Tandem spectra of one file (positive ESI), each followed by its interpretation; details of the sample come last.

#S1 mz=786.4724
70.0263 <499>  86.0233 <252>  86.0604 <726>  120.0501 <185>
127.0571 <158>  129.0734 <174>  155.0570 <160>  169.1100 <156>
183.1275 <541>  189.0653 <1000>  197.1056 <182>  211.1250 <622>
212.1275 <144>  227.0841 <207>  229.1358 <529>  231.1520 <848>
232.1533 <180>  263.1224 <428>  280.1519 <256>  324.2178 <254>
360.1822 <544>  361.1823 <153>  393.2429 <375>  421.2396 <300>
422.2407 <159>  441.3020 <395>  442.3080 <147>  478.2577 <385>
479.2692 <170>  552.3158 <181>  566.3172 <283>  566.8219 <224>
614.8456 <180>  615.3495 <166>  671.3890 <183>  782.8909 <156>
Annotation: By mass alone: 86.0604 C4H8NO+, 86.0233 C3H4NO2+. Retention 230 s.

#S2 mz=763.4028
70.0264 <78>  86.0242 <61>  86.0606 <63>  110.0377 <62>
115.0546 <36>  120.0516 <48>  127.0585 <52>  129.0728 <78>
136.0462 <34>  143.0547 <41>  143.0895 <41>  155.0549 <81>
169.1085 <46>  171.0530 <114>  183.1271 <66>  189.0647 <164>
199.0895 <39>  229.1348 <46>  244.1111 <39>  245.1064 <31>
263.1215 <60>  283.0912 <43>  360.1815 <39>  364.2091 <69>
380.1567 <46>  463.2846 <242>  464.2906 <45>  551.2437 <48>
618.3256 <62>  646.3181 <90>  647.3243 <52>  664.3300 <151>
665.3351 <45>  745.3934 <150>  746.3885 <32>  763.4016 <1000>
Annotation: By mass alone: 169.1085 C7H13N4O+, 115.0546 C9H7+, 86.0606 C4H8NO+, 86.0242 C3H4NO2+. Retention 241 s.

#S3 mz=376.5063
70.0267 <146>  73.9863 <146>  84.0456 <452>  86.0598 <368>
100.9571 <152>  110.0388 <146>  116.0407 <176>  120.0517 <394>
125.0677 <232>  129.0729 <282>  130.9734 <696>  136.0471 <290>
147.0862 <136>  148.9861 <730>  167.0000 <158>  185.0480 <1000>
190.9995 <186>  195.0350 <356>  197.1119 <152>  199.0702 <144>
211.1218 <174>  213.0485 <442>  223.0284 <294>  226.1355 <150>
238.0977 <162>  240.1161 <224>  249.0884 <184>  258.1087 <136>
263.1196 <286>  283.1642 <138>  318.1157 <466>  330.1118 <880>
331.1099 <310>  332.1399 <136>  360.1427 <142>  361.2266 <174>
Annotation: Likely inorganic or metal-containing ion. A better scan would help confirm this. Confidence 0.74. Retention 244 s.

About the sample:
Source: Staphylococcus sp.
MS platform: impact HD
Study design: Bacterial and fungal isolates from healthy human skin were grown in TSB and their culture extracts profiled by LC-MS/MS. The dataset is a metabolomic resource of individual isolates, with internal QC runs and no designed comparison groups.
Sample metadata: material: culture extract of skin isolate; medium: TSB; extract: SPE HLB, 100% MeOH elution; setting: human skin isolate
Study: Human Skin Microbiome Isolates
Tags: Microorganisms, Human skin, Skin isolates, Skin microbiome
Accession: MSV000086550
